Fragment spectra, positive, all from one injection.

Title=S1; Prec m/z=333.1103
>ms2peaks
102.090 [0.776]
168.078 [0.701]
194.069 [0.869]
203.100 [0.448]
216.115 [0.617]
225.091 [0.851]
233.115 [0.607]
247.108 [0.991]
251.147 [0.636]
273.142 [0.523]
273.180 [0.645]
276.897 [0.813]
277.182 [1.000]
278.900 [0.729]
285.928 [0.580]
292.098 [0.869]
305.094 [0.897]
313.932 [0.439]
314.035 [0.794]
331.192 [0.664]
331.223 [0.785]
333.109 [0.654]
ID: The ion is C19H18NaO4+. Another ion of the same compound would help confirm this. Some main peaks are unassigned, so the spectrum may be mixed. RT 234 s.

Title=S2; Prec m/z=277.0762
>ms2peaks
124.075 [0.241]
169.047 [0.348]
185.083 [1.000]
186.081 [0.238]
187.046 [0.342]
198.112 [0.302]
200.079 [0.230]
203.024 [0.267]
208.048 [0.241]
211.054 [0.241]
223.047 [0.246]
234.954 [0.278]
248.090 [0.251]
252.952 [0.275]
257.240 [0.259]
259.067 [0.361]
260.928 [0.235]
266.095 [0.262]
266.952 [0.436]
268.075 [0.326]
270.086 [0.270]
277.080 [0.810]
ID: Losses from the precursor: H2O to 259.067, 3 H2O to 223.047. Formula: undetermined. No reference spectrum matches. RT 136 s.

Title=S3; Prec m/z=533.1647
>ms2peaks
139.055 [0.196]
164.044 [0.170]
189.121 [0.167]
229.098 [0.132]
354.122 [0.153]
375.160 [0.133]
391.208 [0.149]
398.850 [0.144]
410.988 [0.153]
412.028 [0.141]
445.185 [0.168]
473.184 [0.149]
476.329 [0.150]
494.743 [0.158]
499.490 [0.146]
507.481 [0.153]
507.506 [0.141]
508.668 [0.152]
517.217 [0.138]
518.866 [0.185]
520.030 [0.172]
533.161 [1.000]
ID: Ion formula probably C24H30NaO12+. Another ion of the same compound would help confirm this. RT 180 s.

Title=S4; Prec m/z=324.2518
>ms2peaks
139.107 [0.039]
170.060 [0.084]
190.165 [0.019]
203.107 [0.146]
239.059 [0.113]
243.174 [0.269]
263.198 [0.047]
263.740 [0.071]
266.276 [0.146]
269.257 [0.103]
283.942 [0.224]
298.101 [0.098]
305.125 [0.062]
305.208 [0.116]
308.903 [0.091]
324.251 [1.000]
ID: Ion formula probably C17H35NNaO3+. Another ion of the same compound would help confirm this. RT 275 s.

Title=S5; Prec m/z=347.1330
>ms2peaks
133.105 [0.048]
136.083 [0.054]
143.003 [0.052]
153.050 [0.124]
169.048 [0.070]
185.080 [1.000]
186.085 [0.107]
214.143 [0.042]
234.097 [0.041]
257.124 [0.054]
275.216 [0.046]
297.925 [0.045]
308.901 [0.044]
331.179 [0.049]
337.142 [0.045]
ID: C15H23O9+; most likely C15H22O9 as [M+H]+. No structure assigned. (p = 0.81). RT 136 s.
Fragment ions: 169.048 C8H9O4+; 185.080 C9H13O4+

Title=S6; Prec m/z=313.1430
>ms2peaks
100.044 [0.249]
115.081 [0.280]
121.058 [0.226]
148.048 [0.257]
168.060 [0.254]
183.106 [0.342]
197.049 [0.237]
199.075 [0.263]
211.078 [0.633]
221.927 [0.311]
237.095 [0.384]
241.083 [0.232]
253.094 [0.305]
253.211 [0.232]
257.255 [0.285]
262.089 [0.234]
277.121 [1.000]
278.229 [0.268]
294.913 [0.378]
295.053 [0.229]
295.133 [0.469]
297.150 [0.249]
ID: Ion formula probably C19H21O4+. Some main peaks are unassigned, so the spectrum may be mixed. RT 222 s.

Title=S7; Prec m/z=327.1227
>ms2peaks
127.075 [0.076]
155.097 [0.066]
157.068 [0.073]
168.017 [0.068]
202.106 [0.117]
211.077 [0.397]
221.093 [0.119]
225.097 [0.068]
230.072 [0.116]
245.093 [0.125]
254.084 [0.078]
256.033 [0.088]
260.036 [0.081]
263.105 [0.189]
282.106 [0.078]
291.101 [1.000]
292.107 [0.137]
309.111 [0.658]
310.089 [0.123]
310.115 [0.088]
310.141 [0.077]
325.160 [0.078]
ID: C19H19O5+; most likely C19H18O5 as [M+H]+. No structure assigned. (p = 0.80). RT 185 s.
Fragment ions: 127.075 C7H11O2+; 211.077 C14H11O2+; 263.105 C18H15O2+ (loss of CH2O2 + H2O); 291.101 C19H15O3+ (loss of 2 H2O); 309.111 C19H17O4+ (loss of H2O)

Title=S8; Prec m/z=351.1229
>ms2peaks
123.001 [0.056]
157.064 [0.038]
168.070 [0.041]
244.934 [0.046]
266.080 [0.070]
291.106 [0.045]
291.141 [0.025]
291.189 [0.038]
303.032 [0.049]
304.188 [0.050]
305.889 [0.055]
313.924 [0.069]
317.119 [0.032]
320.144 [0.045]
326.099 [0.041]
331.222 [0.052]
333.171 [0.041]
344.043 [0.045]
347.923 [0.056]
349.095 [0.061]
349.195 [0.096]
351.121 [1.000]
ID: Ion formula probably C19H20NaO5+. Another ion of the same compound would help confirm this. RT 191 s.

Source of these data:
Sample origin: Homo sapiens
Acquired on: maXis
This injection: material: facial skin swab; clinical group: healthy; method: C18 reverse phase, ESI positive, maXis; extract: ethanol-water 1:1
Dataset: Shiseido skin samples
Tags: skin, beauty products
